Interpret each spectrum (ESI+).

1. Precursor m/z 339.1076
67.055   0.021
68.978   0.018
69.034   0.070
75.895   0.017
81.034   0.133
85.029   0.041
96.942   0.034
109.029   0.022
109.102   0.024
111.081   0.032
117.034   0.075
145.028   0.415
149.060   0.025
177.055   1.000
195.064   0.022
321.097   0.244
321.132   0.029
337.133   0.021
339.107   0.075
[M+H-H2O]+ of C16H20O9; a weak lead is HY-N2723, COc1cc(C=CC(=O)OCC2OC(O)C(O)C(O)C2O)ccc1O or something close to it. Likely class: Cinnamic acids and derivatives. Estimated probability 0.51.
Annotated peaks: 339.107 = C16H19O8+ precursor; 321.097 = C16H17O7+ (H2O lost); 177.055 = C10H9O3+; 145.028 = C9H5O2+; 117.034 = C8H5O+; 85.029 = C4H5O2+; 81.034 = C5H5O+; 69.034 = C4H5O+
Ranked candidates for C16H20O9 [M+H-H2O]+: HY-N2723, COc1cc(C=CC(=O)OCC2OC(O)C(O)C(O)C2O)ccc1O 0.19; Feruloyl Hexoside, COc1cc(C=CC(=O)OC2OC(CO)C(O)C(O)C2O)ccc1O 0.14; something else 0.67

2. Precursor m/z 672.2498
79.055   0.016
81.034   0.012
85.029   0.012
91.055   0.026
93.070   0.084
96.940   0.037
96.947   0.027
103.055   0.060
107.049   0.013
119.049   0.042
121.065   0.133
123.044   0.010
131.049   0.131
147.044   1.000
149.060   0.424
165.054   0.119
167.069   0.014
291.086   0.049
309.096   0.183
[M+NH4]+ of C30H38O16; a weak lead is O=C(C=Cc1ccc(O)cc1)OCC1OC(OC2C=C(CO)C3C(OC4OC(CO)C(O)C(O)C4O)OC=CC23)C(O)C(O)C1O or something close to it. Estimated probability 0.53.
Annotated peaks: 291.086 = C15H15O6+; 165.054 = C9H9O3+; 149.060 = C9H9O2+; 147.044 = C9H7O2+; 131.049 = C9H7O+; 121.065 = C8H9O+; 119.049 = C8H7O+; 103.055 = C8H7+; 93.070 = C7H9+
Ranked candidates for C30H38O16 [M+NH4]+: O=C(C=Cc1ccc(O)cc1)OCC1OC(OC2C=C(CO)C3C(OC4OC(CO)C(O)C(O)C4O)OC=CC23)C(O)C(O)C1O 0.25; O=C(C=Cc1ccc(O)cc1)OCC1OC(OC23C=COC(OC4OC(CO)C(O)C(O)C4O)C2C(CO)=CC3)C(O)C(O)C1O (in silico) 0.10; something else 0.65

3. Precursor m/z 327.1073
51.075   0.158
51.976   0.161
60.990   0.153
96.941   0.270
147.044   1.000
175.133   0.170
Tentative composition C15H19O8+. Estimated probability 0.72.
Annotated peaks: 147.044 = C9H7O2+
Ranked candidates for C15H18O8 [M+H]+: Coumaroyl Hexoside, O=C(C=Cc1ccc(O)cc1)OC1OC(CO)C(O)C(O)C1O 0.11; O=C(O)C=Cc1ccc(OC2OC(CO)C(O)C(O)C2O)cc1 0.03; something else 0.86

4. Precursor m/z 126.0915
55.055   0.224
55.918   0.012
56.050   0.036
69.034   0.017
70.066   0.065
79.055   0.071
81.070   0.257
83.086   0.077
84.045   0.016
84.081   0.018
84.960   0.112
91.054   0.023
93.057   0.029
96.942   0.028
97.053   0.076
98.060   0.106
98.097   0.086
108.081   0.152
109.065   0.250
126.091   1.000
C7H12NO+; most likely C7H11NO as [M+H]+. No structure assigned. Estimated probability 0.86.
Annotated peaks: 126.091 = C7H12NO+ precursor; 109.065 = C7H9O+ (NH3 lost); 108.081 = C7H10N+ (H2O lost); 98.097 = C6H12N+ (CO lost); 98.060 = C5H8NO+ (C2H4 lost); 93.057 = C6H7N+•; 91.054 = C7H7+ (H2O + NH3 lost); 84.081 = C5H10N+ (C2H2O lost); 84.045 = C4H6NO+ (C3H6 lost); 83.086 = C6H11+ (HNCO lost); 81.070 = C6H9+ (CH3NO lost); 79.055 = C6H7+ (CH5NO lost); 70.066 = C4H8N+ (C3H4O lost); 69.034 = C4H5O+ (C3H7N lost); 56.050 = C3H6N+ (C4H6O lost); 55.055 = C4H7+ (C3H5NO lost)
Ranked candidates for C7H11NO [M+H]+: 4-ethyl-3-methyl-1,2-dihydropyrrol-5-one, CCC1=C(C)CNC1=O 0.17; 4-propyl-1,2-dihydropyrrol-5-one, CCCC1=CCNC1=O 0.08; something else 0.75

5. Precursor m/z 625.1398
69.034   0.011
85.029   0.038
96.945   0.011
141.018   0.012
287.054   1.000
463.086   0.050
[M+H]+ of C27H28O17; a weak lead is Luteolin 7-glucuronide-3'-glucoside, O=C(O)C1OC(Oc2cc(O)c3c(=O)cc(-c4ccc(O)c(OC5OC(CO)C(O)C(O)C5O)c4)oc3c2)C(O)C(O)C1O or something close to it. Likely class: Flavonoids. Estimated probability 0.53.
Annotated peaks: 287.054 = C15H11O6+
Ranked candidates for C27H28O17 [M+H]+: Luteolin 7-glucuronide-3'-glucoside, O=C(O)C1OC(Oc2cc(O)c3c(=O)cc(-c4ccc(O)c(OC5OC(CO)C(O)C(O)C5O)c4)oc3c2)C(O)C(O)C1O 0.09; Luteolin 4'-glucoside 7-galacturonide, O=C(O)C1OC(Oc2cc(O)c3c(=O)cc(-c4ccc(OC5OC(CO)C(O)C(O)C5O)c(O)c4)oc3c2)C(O)C(O)C1O 0.07; something else 0.84

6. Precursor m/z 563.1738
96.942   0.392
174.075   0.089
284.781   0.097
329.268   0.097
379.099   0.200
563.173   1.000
The ion is C25H32NaO13+. Another ion of the same compound would help confirm this.

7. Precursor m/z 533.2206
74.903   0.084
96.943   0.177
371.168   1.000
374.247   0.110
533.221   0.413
Tentative composition C22H38NaO13+. Estimated probability 0.87.
Annotated peaks: 533.221 = C22H38NaO13+ precursor; 371.168 = C16H28NaO8+

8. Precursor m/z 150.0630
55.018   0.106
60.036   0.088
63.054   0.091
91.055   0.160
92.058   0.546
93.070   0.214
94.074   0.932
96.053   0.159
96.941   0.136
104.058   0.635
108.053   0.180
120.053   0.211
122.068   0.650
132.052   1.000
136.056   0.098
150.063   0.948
Neutral losses: H2O to 132.052, CO to 122.068, CH2O to 120.053, CH2O2 to 104.058. Fragments with one fitting formula: 55.018 C3H3O+. Formula: undetermined. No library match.

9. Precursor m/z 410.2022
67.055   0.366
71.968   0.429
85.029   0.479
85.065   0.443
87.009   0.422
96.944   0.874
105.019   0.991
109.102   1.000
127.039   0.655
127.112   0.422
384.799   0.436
Tentative composition C17H32NO10+. Estimated probability 0.82.
Annotated peaks: 127.112 = C8H15O+; 127.039 = C6H7O3+; 109.102 = C8H13+; 105.019 = C3H5O4+; 87.009 = C3H3O3+; 85.065 = C5H9O+; 85.029 = C4H5O2+; 67.055 = C5H7+

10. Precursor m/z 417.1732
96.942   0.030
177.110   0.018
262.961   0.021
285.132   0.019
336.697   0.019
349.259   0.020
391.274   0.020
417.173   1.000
The ion is C17H30NaO10+. Another ion of the same compound would help confirm this.

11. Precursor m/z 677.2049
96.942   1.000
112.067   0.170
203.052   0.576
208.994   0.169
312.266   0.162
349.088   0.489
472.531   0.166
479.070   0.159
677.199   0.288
Tentative composition C30H38NaO16+.

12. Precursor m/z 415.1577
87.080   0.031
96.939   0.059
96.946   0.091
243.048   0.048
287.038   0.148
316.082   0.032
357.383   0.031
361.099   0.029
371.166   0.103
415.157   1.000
The ion is C17H28NaO10+. Another ion of the same compound would help confirm this.

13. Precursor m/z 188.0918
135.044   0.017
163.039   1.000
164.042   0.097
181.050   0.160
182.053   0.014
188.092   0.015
Tentative composition C8H14NO4+. Much of the strong signal is not assigned to this ion.

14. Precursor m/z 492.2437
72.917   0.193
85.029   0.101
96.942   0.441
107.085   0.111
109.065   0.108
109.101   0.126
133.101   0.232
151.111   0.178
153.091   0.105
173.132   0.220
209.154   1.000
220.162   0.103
Tentative composition C22H38NO11+. Estimated probability 0.78.
Annotated peaks: 209.154 = C13H21O2+; 173.132 = C13H17+; 153.091 = C9H13O2+; 151.111 = C10H15O+; 133.101 = C10H13+; 109.101 = C8H13+; 109.065 = C7H9O+; 107.085 = C8H11+; 85.029 = C4H5O2+

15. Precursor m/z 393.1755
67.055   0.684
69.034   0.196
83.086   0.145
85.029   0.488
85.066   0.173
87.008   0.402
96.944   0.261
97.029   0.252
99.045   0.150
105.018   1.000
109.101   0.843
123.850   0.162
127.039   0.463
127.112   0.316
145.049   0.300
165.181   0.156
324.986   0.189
C17H29O10+; most likely C17H28O10 as [M+H]+. No structure assigned. Estimated probability 0.83.
Annotated peaks: 145.049 = C6H9O4+; 127.112 = C8H15O+; 127.039 = C6H7O3+; 109.101 = C8H13+; 105.018 = C3H5O4+; 99.045 = C5H7O2+; 97.029 = C5H5O2+; 87.008 = C3H3O3+; 85.066 = C5H9O+; 85.029 = C4H5O2+; 83.086 = C6H11+; 69.034 = C4H5O+; 67.055 = C5H7+
